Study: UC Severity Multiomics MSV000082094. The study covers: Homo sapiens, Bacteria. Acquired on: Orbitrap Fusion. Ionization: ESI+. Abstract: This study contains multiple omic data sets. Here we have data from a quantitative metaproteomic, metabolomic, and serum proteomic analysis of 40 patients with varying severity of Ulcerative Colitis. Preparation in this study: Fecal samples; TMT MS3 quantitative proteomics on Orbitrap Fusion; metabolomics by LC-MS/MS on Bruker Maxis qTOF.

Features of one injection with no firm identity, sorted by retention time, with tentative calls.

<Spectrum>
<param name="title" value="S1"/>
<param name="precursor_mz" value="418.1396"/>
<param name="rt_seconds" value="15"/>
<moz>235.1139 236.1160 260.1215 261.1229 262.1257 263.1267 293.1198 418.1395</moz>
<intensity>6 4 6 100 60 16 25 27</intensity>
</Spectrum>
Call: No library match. Tentative formulas, best first: C20H24N3O5S+ (100% of fragment height).

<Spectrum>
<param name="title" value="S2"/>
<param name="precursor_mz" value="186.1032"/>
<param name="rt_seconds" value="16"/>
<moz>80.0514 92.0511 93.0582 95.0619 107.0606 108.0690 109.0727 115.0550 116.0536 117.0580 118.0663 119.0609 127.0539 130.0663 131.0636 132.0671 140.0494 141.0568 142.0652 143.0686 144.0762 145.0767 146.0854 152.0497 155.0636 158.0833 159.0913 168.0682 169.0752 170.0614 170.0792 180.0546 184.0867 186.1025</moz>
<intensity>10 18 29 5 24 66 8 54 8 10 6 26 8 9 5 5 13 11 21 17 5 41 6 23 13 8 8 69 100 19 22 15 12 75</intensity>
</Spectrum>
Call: Ion formula C11H12N3+; adduct and structure open. A better scan would help confirm this. Confidence 0.96.

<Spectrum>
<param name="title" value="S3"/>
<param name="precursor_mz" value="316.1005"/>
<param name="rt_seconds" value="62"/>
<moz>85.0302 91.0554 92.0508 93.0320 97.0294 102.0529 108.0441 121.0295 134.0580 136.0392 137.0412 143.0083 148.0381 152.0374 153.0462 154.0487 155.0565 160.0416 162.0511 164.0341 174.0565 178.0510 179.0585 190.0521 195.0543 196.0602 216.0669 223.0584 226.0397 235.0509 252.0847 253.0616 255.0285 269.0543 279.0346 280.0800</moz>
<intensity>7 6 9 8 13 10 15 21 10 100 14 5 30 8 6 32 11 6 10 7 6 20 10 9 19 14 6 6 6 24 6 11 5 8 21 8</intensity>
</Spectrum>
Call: C13H18NO8+; most likely C13H17NO8 as [M+H]+. No structure assigned. A better scan would help confirm this. Confidence 0.93.
Structure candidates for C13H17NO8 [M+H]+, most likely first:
  O=C(O)c1cc(NC2OC(CO)C(O)C(O)C2O)ccc1O (0.16)
  O=C(O)c1cccc(O)c1NC1OC(CO)C(O)C(O)C1O (in silico) (0.03)
  something else (0.81)

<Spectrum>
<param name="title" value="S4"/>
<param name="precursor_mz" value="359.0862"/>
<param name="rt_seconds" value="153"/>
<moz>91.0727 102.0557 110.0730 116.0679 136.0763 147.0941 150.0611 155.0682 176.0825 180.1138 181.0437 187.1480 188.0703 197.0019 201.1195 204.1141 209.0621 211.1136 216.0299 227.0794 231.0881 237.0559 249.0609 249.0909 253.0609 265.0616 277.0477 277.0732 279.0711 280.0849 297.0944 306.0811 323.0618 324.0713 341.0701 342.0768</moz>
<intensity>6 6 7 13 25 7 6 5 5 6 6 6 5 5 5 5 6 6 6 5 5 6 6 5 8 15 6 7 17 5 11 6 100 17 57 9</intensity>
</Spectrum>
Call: Ion formula probably C17H15N2O7+. Confidence 0.52.

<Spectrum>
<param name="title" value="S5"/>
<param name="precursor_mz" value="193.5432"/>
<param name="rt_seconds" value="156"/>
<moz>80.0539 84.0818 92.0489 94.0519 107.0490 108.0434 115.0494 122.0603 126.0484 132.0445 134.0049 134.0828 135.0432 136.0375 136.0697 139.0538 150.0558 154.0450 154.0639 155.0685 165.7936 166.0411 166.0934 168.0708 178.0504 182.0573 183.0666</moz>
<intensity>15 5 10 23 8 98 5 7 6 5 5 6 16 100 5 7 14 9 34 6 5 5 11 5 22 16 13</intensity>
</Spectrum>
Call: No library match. No formula scored well.

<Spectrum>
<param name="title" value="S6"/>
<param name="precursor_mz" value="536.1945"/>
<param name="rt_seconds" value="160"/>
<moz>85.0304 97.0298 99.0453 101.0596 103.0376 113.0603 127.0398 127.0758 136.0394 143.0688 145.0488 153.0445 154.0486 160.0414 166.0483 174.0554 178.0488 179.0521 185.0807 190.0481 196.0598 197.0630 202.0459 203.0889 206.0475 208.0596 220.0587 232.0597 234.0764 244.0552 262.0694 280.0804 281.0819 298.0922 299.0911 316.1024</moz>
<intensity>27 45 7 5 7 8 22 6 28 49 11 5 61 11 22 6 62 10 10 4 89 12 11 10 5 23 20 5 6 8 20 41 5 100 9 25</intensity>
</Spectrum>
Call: C22H34NO14+; most likely C22H33NO14 as [M+H]+. No structure assigned. A better scan would help confirm this. Confidence 0.76.

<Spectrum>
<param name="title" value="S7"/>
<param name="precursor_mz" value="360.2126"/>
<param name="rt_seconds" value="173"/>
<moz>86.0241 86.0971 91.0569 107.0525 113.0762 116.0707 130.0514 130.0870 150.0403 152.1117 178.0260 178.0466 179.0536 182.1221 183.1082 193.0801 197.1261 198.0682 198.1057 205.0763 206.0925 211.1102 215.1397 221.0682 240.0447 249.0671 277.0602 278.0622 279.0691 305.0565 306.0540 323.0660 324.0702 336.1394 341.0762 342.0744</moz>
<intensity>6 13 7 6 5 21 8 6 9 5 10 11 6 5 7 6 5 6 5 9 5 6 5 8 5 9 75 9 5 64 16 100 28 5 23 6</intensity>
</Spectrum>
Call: Ion formula probably C16H30N3O6+. This spectrum alone may not be enough to confirm it. Some main peaks are unassigned, so the spectrum may be mixed.

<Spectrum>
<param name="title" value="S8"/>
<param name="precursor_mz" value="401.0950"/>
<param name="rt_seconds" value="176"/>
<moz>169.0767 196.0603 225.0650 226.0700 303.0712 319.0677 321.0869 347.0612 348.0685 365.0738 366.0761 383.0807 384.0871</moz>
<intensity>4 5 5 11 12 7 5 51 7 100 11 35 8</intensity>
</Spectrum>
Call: C19H17N2O8+; most likely C19H16N2O8 as [M+H]+. No structure assigned. Confidence 0.86.

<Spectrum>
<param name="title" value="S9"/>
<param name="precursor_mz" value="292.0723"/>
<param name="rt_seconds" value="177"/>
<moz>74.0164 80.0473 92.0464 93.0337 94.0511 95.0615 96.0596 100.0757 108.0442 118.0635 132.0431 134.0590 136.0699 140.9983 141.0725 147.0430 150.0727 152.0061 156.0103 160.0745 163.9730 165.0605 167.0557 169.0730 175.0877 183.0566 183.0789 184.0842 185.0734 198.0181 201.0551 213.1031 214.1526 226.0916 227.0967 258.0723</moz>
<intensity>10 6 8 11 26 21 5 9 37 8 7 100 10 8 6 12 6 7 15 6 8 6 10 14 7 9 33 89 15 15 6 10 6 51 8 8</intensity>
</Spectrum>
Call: [M+H]+ of C13H13N3O3S, probably CC(=O)Nc1ccc(S(=O)(=O)Nc2ccccn2)cc1. Likely class: Benzene and substituted derivatives. Confidence 0.83.
Structure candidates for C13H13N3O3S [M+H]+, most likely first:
  CC(=O)Nc1ccc(S(=O)(=O)Nc2ccccn2)cc1 (0.83)
  something else (0.17)

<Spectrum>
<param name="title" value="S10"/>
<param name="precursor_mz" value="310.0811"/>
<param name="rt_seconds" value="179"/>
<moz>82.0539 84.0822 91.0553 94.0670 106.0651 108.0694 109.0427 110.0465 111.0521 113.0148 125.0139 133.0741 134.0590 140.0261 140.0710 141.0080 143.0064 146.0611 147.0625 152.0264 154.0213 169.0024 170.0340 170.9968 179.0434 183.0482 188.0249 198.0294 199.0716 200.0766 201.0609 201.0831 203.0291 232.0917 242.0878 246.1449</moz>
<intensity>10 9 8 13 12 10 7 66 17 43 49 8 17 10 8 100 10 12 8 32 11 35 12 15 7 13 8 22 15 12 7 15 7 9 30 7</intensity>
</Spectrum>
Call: Ion formula probably C13H16N3O4S+. Another ion of the same compound would help confirm this. Confidence 0.68.

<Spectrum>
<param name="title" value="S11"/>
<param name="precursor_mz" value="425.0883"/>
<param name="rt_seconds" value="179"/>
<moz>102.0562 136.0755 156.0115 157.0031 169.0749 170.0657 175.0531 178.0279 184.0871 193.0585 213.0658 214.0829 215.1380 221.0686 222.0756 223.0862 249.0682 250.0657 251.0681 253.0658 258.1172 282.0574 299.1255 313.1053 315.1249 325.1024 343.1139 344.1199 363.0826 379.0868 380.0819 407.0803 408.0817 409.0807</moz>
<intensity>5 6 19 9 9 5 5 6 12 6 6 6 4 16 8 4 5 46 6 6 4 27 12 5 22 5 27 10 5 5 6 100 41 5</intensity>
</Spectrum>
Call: C20H17N4O5S+; most likely C20H16N4O5S as [M+H]+. No structure assigned. Confidence 0.90.

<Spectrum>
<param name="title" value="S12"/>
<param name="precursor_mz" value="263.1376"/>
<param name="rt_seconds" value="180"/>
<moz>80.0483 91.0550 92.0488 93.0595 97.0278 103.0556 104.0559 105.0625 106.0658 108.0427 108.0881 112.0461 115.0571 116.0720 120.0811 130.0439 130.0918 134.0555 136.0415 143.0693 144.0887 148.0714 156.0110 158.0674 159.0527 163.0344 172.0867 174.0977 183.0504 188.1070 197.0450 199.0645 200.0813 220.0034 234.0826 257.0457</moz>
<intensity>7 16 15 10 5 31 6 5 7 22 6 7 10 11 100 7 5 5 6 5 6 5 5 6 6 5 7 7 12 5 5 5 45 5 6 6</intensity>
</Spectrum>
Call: Ion formula probably C14H19N2O3+. Confidence 0.69.

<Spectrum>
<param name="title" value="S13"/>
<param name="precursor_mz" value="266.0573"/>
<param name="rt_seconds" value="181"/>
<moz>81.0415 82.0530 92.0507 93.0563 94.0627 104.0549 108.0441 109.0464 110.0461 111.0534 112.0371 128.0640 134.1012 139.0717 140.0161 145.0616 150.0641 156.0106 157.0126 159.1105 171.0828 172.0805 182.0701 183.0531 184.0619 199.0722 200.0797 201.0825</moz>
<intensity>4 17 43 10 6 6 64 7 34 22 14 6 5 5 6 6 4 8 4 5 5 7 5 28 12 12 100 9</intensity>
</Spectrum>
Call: [M+H]+ of C11H11N3O3S; best candidate, uncertain: 5-Hydroxysulfapyridine, Nc1ccc(S(=O)(=O)Nc2ccc(O)cn2)cc1. Likely class: Benzene and substituted derivatives. A better scan would help confirm this. Confidence 0.51.
Structure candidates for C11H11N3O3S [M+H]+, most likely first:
  5-Hydroxysulfapyridine, Nc1ccc(S(=O)(=O)Nc2ccc(O)cn2)cc1 (0.51)
  Nc1ccc(S(=O)(=O)Nc2ncccc2O)cc1 (in silico) (0.04)
  4-amino-N-(4-oxo-1H-pyridin-2-yl)benzenesulfonamide, Nc1ccc(S(=O)(=O)Nc2cc(=O)cc[nH]2)cc1 (0.03)
  something else (0.42)

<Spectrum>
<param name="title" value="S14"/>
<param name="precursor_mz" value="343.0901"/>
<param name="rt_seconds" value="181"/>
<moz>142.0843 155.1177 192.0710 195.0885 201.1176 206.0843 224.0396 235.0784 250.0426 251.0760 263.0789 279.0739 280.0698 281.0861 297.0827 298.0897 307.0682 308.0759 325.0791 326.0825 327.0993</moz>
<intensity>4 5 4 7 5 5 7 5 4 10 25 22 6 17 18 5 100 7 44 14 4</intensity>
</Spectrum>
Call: Assigned ions: 325.0791 C17H13N2O5+, 307.0682 C17H11N2O4+. C17H15N2O6+; most likely C17H14N2O6 as [M+H]+. No structure assigned. Confidence 0.81.

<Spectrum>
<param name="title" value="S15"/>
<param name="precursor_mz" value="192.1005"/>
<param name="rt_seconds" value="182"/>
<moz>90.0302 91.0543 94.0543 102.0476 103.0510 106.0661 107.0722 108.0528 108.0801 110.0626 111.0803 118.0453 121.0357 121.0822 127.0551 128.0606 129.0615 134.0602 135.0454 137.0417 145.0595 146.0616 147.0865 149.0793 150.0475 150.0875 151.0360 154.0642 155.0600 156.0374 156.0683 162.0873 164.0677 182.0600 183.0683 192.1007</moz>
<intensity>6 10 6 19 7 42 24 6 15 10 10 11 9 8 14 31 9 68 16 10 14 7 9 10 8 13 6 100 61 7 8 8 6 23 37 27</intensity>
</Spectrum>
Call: Assigned ions: 134.0602 C8H8NO+, 111.0803 C7H11O+, 108.0801 C7H10N+, 91.0543 C7H7+. Ion formula C11H14NO2+; adduct and structure open.

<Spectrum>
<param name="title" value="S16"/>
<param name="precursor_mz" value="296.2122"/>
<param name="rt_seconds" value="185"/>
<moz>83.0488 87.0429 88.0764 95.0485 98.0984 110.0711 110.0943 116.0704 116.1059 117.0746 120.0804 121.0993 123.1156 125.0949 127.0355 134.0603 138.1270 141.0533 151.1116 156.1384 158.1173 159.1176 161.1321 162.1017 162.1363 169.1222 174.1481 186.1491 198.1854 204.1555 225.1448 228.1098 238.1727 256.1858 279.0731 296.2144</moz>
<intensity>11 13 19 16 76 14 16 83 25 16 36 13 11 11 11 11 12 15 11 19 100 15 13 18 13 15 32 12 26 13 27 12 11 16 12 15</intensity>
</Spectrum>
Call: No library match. No formula scored well. Low-mass fragments fit 161.1321 C12H17+, 120.0804 C8H10N+, 88.0764 C4H10NO+.
